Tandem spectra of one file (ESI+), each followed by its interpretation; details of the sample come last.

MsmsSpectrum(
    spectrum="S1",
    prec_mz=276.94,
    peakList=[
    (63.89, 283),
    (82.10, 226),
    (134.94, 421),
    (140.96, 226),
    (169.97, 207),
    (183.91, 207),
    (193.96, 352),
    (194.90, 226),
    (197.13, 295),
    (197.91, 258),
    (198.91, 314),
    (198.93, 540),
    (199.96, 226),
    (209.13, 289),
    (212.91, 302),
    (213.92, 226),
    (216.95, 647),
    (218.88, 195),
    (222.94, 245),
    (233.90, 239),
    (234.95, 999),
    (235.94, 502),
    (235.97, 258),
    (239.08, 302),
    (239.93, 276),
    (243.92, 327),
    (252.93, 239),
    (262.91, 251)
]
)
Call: Reads as inorganic or metal-containing ion. (p = 0.65). Retention time: 3.1 min.

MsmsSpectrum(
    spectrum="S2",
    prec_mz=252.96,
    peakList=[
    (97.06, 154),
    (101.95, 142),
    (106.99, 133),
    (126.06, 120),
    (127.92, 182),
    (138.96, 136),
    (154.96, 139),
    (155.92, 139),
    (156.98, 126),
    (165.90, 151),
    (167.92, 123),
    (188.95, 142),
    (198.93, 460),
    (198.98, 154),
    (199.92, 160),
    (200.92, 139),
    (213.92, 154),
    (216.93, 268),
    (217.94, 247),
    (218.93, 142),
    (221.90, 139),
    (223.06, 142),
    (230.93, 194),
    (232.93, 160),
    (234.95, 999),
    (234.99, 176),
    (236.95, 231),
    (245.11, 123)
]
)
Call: Reads as inorganic or metal-containing ion. (p = 0.65). Retention time: 3.2 min.

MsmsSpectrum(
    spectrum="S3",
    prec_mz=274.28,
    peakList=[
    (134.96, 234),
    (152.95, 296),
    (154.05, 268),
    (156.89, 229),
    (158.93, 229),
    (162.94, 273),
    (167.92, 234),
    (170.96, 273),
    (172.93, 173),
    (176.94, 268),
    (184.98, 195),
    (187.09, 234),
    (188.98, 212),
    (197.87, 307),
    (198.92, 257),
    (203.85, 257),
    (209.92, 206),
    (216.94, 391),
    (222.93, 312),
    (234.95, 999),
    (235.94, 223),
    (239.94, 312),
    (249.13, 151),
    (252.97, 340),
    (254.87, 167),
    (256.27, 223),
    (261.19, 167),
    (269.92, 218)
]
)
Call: Ion formula probably C16H36NO2+. This scan alone may not settle the call. Retention time: 3.5 min.

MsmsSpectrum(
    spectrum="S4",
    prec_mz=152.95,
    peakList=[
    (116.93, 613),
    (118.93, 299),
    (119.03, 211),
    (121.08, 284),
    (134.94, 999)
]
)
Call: Ion formula probably C3H6BrO2+. Retention time: 4.1 min.

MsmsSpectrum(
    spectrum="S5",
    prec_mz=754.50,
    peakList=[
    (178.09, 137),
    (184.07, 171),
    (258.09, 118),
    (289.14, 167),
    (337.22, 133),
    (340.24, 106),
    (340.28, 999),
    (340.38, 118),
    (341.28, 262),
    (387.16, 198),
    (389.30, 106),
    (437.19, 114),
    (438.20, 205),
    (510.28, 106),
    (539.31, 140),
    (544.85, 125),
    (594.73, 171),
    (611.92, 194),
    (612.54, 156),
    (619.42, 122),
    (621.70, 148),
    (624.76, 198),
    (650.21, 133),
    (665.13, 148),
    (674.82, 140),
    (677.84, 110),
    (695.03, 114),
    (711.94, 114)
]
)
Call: A weak lead: PS O-35:5, C41H72NO9P, [M+H]+. (p = 0.58). Retention time: 4.9 min.

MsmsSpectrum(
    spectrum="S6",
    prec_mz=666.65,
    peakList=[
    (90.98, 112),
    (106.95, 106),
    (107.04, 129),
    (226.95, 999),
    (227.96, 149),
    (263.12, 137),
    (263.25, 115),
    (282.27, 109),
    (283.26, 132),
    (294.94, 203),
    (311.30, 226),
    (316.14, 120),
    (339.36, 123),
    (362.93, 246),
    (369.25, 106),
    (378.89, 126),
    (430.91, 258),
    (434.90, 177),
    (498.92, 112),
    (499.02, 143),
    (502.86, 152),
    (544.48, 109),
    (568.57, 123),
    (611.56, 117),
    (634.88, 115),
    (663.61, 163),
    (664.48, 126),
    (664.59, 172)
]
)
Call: Reads as inorganic or metal-containing ion. (p = 0.65). Retention time: 12.4 min.

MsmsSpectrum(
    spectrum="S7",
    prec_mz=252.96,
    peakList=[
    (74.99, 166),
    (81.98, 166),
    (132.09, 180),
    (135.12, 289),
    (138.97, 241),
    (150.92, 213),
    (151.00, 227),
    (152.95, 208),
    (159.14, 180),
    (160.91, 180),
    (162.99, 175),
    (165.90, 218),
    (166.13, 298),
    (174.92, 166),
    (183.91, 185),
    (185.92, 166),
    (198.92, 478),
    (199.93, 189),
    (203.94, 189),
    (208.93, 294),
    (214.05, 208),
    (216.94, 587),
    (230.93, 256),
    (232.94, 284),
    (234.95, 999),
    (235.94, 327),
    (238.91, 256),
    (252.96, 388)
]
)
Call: Reads as inorganic or metal-containing ion. (p = 0.65). Retention time: 13.6 min.

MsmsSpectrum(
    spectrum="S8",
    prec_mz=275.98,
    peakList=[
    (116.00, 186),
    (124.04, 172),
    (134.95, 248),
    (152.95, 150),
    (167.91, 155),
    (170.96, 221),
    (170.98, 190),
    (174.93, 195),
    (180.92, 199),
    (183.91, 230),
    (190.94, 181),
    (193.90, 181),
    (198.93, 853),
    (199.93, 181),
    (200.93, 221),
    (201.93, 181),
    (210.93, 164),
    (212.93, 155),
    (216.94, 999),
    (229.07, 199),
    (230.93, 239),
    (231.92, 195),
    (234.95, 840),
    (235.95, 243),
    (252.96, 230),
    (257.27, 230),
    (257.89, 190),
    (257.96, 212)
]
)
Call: Reads as inorganic or metal-containing ion. (p = 0.65). Retention time: 13.6 min.

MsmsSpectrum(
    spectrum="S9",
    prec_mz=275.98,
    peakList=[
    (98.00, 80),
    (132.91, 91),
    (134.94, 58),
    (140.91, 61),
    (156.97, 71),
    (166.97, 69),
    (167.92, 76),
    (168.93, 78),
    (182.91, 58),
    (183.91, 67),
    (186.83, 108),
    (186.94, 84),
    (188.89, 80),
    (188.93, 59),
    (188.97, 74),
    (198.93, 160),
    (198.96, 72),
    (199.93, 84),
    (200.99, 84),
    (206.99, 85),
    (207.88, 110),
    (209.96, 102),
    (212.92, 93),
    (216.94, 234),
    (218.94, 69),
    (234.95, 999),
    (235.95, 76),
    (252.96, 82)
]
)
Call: Reads as inorganic or metal-containing ion. (p = 0.65). Retention time: 13.7 min.

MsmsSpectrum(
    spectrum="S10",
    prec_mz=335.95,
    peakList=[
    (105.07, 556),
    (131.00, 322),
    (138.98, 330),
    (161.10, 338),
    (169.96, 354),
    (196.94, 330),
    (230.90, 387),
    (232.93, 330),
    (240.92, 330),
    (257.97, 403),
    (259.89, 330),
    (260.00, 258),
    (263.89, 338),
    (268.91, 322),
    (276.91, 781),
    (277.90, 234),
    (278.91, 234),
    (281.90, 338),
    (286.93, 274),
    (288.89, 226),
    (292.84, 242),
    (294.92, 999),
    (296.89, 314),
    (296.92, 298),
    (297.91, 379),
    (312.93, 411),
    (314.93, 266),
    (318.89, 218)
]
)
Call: Reads as inorganic or metal-containing ion. (p = 0.65). Retention time: 13.8 min.

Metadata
Source given for the study: Bryozoan and Tunicates
Mass spectrometer: maXis
Preparation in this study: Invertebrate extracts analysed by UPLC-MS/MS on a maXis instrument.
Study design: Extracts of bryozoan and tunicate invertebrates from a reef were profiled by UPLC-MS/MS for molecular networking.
Material: invertebrate extract (bryozoan or tunicate)
Method: UPLC-MS/MS, maXis
Title: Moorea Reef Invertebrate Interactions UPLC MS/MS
Keywords: SILAC, Yeast
Accession: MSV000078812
